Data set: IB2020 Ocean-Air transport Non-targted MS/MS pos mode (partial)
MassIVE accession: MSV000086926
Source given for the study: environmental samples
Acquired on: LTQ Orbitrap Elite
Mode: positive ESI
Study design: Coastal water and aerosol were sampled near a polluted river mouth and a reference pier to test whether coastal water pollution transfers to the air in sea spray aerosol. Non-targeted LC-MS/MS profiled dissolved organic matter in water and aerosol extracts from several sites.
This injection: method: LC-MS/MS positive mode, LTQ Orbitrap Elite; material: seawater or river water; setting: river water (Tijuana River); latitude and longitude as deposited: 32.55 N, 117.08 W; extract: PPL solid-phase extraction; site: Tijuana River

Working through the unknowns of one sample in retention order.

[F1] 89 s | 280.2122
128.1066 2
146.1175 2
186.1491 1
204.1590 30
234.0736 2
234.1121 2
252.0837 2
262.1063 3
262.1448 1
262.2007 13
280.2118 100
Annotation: Neutral losses: H2O to 262.2007. Likely formula C13H29NO5 ([M+H]+, ion C13H30NO5+).

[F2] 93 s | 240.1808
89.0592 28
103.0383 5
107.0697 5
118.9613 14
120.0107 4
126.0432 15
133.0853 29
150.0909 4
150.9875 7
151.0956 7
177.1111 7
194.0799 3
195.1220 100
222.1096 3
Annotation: Neutral losses: C2H7N to 195.1220. Likely formula C10H22O5 ([M+NH4]+, ion C10H26NO5+). This scan alone may not settle the call.
Ranked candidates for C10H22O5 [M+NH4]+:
  3,6,9,12-Tetraoxatetradecan-1-ol, CCOCCOCCOCCOCCO (0.35)
  not listed (0.65)

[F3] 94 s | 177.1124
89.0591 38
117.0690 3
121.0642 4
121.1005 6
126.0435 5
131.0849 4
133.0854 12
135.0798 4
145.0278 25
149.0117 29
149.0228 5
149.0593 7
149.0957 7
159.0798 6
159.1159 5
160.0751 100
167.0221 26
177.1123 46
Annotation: Ion formula probably C8H17O4+.

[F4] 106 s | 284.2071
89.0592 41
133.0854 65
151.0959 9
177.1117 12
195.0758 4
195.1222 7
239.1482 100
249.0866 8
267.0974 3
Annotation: Neutral losses: C2H7N to 239.1482. Tentatively 3,6,9,12,15-Pentaoxaheptadecan-1-ol, CCOCCOCCOCCOCCOCCO (C12H26O6, [M+NH4]+).
Ranked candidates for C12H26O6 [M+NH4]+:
  3,6,9,12,15-Pentaoxaheptadecan-1-ol, CCOCCOCCOCCOCCOCCO (0.54)
  not listed (0.46)

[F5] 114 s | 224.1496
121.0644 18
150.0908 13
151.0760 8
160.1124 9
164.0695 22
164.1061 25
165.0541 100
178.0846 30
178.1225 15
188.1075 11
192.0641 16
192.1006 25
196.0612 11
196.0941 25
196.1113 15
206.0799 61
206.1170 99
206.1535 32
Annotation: Fragments with one fitting formula: 164.1061 C10H14NO+, 150.0908 C9H12NO+. No confident formula. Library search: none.

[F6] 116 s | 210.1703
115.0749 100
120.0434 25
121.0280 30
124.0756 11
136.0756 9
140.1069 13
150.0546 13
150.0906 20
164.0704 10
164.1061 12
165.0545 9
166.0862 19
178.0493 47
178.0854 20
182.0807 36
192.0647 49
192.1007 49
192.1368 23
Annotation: Ion formula probably C9H24NO4+. Another ion of the same compound would help confirm this.

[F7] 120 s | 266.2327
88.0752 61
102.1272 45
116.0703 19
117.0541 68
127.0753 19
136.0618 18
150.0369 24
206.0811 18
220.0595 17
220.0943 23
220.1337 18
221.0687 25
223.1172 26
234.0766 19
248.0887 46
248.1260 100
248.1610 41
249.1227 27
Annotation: Ion formula probably C13H32NO4+. The call may need more than this one scan.

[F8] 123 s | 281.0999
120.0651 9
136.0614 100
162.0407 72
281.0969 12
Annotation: Tentatively 3-hydroxy-2-(7H-purin-6-ylcarbamoylamino)butanoic acid, CC(O)C(NC(=O)Nc1ncnc2nc[nH]c12)C(=O)O (C10H12N6O4, [M+H]+).
Ranked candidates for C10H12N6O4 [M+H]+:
  3-hydroxy-2-(7H-purin-6-ylcarbamoylamino)butanoic acid, CC(O)C(NC(=O)Nc1ncnc2nc[nH]c12)C(=O)O (0.66)
  not listed (0.34)

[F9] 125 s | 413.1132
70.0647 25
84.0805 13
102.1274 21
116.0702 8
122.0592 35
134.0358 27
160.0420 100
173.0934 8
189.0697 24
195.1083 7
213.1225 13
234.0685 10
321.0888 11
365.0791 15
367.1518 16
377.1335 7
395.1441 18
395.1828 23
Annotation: Fragments with one fitting formula: 122.0592 C7H8NO+, 102.1274 C6H16N+, 70.0647 C4H8N+. Ranked ion formulas (unconfirmed): C16H21N4O7S+ (71% of fragment height). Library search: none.

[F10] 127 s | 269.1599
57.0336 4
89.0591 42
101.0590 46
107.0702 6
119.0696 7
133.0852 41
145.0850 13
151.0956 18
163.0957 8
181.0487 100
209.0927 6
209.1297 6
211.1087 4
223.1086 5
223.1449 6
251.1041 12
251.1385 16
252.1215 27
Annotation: Fragments with one fitting formula: 163.0957 C7H15O4+, 133.0852 C6H13O3+, 89.0591 C4H9O2+. No confident formula. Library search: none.

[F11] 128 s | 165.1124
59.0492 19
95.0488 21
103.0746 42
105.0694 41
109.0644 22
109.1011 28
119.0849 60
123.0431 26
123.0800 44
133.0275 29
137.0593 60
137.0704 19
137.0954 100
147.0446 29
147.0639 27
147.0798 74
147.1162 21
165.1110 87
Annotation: Ion formula C7H17O4+; adduct and structure open.

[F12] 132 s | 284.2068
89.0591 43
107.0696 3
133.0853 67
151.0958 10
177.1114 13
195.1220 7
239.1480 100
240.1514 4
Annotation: Neutral losses: C2H7N to 239.1480. Assigned ions: 239.1480 C10H23O6+, 133.0853 C6H13O3+. Tentatively 3,6,9,12,15-Pentaoxaheptadecan-1-ol, CCOCCOCCOCCOCCOCCO (C12H26O6, [M+NH4]+). Class: Organooxygen compounds.
Ranked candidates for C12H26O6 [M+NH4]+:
  3,6,9,12,15-Pentaoxaheptadecan-1-ol, CCOCCOCCOCCOCCOCCO (0.55)
  not listed (0.45)

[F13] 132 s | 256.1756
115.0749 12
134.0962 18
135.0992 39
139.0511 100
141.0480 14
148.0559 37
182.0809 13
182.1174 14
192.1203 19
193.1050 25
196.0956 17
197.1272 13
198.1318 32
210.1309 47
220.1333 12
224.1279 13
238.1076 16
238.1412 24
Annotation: Ion formula probably C10H26NO6+. Another ion of the same compound would help confirm this.

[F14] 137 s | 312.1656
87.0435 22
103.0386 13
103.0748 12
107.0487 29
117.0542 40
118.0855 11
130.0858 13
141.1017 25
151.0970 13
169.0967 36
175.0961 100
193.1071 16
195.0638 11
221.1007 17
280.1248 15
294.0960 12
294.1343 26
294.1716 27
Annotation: Neutral losses: C3H9NO2 to 221.1007. Likely formula C12H22O8 ([M+NH4]+, ion C12H26NO8+). This scan alone may not settle the call.

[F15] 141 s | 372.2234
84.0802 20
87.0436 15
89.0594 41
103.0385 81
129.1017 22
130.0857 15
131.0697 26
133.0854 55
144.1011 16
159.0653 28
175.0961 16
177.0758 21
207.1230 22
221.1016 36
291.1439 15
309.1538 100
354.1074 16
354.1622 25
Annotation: Ion formula probably C15H34NO9+. This scan alone may not settle the call.
